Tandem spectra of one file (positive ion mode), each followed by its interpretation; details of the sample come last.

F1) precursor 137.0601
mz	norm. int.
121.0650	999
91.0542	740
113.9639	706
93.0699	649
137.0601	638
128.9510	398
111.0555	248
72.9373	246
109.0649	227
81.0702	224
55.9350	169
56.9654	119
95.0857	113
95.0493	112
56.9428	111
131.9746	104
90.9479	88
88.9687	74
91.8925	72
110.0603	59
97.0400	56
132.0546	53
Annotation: Composition C8H9O2+; not identified further. Possibly formed in the source. tR 4.6 min.

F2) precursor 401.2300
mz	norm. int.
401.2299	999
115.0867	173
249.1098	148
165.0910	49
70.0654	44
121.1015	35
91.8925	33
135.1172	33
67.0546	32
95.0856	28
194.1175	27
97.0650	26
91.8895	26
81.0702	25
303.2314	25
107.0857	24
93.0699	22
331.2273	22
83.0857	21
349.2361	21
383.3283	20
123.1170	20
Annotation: Small ions: 135.1172 C10H15+, 123.1170 C9H15+, 121.1015 C9H13+, 115.0867 C5H11N2O+, 107.0857 C8H11+, 97.0650 C6H9O+, 95.0856 C7H11+, 93.0699 C7H9+, 83.0857 C6H11+, 81.0702 C6H9+, 70.0654 C4H8N+, 67.0546 C5H7+. Candidate ion formulas, none certain: C20H29N6O3+, score 0.33. tR 4.7 min.

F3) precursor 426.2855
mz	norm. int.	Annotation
135.1172	999	C10H15+
355.2634	756
355.2285	527	C23H31O3+ loss of H9NO3
345.2426	497	C22H33O3+ loss of CH7NO3
373.2374	492	C23H33O4+ loss of 2 H2O + NH3
95.0857	463	C7H11+
81.0701	440	C6H9+
327.2325	434	C22H31O2+ loss of CH9NO4
93.0701	394	C7H9+
133.1014	351	C10H13+
107.0857	350	C8H11+
79.0544	342	C6H7+
149.1327	330	C11H17+
363.2531	319	C22H35O4+ loss of CH5NO2
337.2163	316	C23H29O2+ loss of H11NO4
119.0858	284	C9H11+
69.0702	269	C5H9+
391.2488	259	C23H35O5+ loss of H2O + NH3
67.0546	254	C5H7+
121.1014	251	C9H13+
123.0807	248	C8H11O+
105.0700	235	C8H9+
Annotation: Best ion formula, uncertain: C23H40NO6+. tR 4.8 min.

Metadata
Organism: Homo sapiens
Instrument: Q Exactive
Study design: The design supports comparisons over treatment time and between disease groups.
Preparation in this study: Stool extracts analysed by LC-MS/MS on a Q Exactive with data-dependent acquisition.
This injection: clinical group: Crohn's disease; material: feces; time: week 2
Dataset: Untargeted Metabolomics Samples UCSD
